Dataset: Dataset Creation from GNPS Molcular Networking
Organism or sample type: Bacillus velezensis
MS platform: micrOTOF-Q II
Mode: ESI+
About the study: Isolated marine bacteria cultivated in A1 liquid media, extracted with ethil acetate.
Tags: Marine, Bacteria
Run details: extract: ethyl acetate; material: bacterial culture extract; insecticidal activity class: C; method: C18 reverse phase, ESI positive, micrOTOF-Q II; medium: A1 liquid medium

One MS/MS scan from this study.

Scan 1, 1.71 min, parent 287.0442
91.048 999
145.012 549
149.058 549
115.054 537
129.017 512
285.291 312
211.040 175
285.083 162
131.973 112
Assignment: Candidate ion formulas, none certain: C9H11N4O5S+, score 0.65. The first would be C9H10N4O5S as [M+H]+.
